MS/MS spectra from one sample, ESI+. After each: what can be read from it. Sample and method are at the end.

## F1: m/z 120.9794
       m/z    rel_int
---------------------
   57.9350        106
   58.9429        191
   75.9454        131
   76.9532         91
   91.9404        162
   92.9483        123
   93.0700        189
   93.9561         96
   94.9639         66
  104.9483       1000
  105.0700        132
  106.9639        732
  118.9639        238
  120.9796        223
Reads as inorganic or metal-containing ion. Confidence 0.80. tR 1171 s.

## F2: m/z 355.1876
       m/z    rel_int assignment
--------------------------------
   69.0700         67    C5H9+
   81.0701         39    C6H9+
   83.0856         45   C6H11+
   95.0856         50   C7H11+
  107.0493        246   C7H7O+
  109.1017         43   C8H13+
  121.0650         87   C8H9O+
  147.0806         66 C10H11O+
  161.0963         45 C11H13O+ (C9H15NaO3 lost)
  171.0113         49
  323.1669         70
  337.1797         52
  337.2178        131
  355.1884       1000 C20H28NaO4+ precursor
Tentative composition C20H28NaO4+. This scan alone may not settle the call. Confidence 0.82. tR 1172 s.

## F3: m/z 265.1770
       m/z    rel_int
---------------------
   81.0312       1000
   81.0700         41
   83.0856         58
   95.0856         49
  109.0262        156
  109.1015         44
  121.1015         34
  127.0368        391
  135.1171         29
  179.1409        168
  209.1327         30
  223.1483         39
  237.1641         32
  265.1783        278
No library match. Tentative formulas, best first: C14H26NaO3+ (score 0.09, explains 78%). Small ions: 83.0856 C6H11+. tR 1172 s.

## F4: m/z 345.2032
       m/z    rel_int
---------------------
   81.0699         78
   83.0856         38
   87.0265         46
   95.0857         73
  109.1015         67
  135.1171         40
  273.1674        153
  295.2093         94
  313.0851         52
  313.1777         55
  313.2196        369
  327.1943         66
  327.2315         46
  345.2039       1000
Ion formula C19H30NaO4+; adduct and structure open. This scan alone may not settle the call. tR 1173 s.

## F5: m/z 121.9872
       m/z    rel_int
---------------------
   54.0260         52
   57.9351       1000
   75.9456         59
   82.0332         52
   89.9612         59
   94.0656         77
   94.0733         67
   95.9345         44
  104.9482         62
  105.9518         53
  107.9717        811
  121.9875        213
Reads as inorganic or metal-containing ion. Confidence 0.80. tR 1174 s.

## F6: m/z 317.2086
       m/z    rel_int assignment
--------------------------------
   95.0859         47   C7H11+
  107.0858         32   C8H11+
  109.1015         59   C8H13+
  121.1014         36 C9H13+ (C9H17NaO3 lost)
  147.1171         34 C11H15+ (C7H15NaO3 lost)
  149.1328         37 C11H17+ (C7H13NaO3 lost)
  253.1946         51
  257.2272         35
  271.1694         38
  271.2060         85
  285.1840         82 C17H26NaO2+ (CH4O lost)
  299.1998        108
  303.1956         36
  317.2098       1000 C18H30NaO3+ precursor
C18H30NaO3+; most likely C18H30O3 as [M+Na]+. No structure assigned. Confidence 0.77. tR 1175 s.

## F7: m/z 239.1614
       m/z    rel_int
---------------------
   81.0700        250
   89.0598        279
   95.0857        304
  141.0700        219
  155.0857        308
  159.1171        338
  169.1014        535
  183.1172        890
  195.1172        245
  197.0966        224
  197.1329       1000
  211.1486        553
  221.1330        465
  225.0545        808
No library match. No formula scored well. Small ions: 89.0598 C4H9O2+. Possible markers: 89.0598 (polyethylene glycol unit). tR 1177 s.

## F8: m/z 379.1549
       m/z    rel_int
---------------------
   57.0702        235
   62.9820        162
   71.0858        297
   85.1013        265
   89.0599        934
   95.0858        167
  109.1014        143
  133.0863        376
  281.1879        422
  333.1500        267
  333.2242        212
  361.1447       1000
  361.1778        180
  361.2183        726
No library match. No formula scored well. Mass differences fit H2O to 361.1447, CH2O2 to 333.1500. Small ions: 133.0863 C6H13O3+, 109.1014 C8H13+, 95.0858 C7H11+, 89.0599 C4H9O2+, 85.1013 C6H13+, 71.0858 C5H11+, 57.0702 C4H9+. Possible markers: 133.0863 (polyethylene glycol unit), 89.0599 (polyethylene glycol unit). tR 1177 s.

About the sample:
MS platform: Q Exactive HF
Study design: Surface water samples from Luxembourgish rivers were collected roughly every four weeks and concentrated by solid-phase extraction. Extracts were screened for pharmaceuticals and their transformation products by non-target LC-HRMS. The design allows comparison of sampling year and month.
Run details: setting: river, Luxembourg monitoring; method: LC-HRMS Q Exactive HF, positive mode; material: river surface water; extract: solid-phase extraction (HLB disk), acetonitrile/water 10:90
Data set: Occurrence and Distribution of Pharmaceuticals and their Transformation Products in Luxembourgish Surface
